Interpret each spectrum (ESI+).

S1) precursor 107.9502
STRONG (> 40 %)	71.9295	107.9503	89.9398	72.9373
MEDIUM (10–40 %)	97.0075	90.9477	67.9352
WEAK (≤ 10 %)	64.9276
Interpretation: Reads as inorganic or metal-containing ion. Estimated probability 0.80. Retention time: 745 s.

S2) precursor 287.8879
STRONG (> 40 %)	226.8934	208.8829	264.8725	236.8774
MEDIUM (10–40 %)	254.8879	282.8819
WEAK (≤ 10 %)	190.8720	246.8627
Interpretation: Reads as inorganic or metal-containing ion. Estimated probability 0.80. Retention time: 743 s.

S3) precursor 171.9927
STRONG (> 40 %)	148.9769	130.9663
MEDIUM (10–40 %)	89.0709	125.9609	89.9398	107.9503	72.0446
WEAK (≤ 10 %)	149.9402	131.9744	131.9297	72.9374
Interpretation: Reads as inorganic or metal-containing ion. Estimated probability 0.80. Retention time: 742 s.

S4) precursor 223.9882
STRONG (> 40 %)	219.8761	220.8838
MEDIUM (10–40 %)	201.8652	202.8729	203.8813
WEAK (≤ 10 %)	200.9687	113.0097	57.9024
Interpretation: Reads as inorganic or metal-containing ion. Estimated probability 0.80. Retention time: 744 s.

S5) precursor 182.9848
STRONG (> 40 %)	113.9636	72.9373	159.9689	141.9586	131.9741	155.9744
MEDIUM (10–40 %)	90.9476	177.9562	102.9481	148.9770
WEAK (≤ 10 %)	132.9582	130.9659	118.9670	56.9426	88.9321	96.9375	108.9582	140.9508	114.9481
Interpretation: Reads as inorganic or metal-containing ion. Estimated probability 0.80. Retention time: 741 s.

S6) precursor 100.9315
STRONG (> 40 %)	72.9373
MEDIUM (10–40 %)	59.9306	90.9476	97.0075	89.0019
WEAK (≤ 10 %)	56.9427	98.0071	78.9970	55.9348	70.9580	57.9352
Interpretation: Reads as inorganic or metal-containing ion. Estimated probability 0.80. Retention time: 741 s.

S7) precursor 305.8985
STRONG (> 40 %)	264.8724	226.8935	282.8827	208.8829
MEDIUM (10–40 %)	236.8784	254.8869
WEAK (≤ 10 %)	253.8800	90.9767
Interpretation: Reads as inorganic or metal-containing ion. Estimated probability 0.80. Retention time: 744 s.

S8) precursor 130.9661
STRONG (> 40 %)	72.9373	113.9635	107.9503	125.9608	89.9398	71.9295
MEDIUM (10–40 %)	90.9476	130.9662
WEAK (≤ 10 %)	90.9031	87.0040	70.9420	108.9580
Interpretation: Reads as inorganic or metal-containing ion. Estimated probability 0.80. Retention time: 741 s.

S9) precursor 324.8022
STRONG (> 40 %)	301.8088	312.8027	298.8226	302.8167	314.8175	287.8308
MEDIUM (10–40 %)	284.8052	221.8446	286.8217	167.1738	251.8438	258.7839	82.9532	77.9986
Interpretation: Reads as inorganic or metal-containing ion. Estimated probability 0.80. Retention time: 734 s.

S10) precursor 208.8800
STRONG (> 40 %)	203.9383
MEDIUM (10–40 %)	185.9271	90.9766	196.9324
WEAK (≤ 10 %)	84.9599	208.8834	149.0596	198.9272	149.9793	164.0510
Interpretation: Reads as inorganic or metal-containing ion. Estimated probability 0.80. Retention time: 735 s.

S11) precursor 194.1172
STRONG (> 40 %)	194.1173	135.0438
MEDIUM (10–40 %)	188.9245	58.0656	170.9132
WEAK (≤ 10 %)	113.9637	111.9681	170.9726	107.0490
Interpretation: [M]+ of C11H16NO2; a weak lead is (4-carboxyphenyl)methyl-trimethylazanium, C[N+](C)(C)Cc1ccc(C(=O)O)cc1 or something close to it. Estimated probability 0.51. Retention time: 739 s.
Peak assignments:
  58.0656 C3H8N+ (loss of C8H8O2)
  107.0490 C7H7O+ (loss of C4H9NO)
  135.0438 C8H7O2+ (loss of C3H9N)
  194.1173 C11H16NO2+ precursor
Structure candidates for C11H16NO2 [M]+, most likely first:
  (4-carboxyphenyl)methyl-trimethylazanium, C[N+](C)(C)Cc1ccc(C(=O)O)cc1 (0.40)
  (3-carboxyphenyl)methyl-trimethylazanium, C[N+](C)(C)Cc1cccc(C(=O)O)c1 (0.03)
  not listed (0.57)

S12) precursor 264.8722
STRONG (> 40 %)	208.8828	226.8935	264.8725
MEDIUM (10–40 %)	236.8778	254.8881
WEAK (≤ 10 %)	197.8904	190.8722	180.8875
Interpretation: Reads as inorganic or metal-containing ion. Estimated probability 0.80. Retention time: 743 s.

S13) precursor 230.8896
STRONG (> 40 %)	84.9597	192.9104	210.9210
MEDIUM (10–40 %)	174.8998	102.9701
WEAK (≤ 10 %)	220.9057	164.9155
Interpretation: Reads as inorganic or metal-containing ion. Estimated probability 0.80. Retention time: 744 s.

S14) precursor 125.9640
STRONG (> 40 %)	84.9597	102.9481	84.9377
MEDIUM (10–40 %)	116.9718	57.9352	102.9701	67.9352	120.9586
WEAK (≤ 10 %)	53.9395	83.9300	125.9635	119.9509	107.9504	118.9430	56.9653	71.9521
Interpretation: Reads as inorganic or metal-containing ion. Estimated probability 0.80. Retention time: 742 s.

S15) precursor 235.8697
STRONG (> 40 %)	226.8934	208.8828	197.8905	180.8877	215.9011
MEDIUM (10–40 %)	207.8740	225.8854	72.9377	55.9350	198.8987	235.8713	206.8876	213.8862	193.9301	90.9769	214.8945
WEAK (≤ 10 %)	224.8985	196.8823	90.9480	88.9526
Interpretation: Reads as inorganic or metal-containing ion. Estimated probability 0.80. Retention time: 738 s.

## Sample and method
Species: Mus musculus
Acquired on: Q Exactive
Preparation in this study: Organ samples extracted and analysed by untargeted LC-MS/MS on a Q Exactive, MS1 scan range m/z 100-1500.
Sex: female
Material: lung
Dataset: ABX 3D Mouse Plates 22-28
Accession: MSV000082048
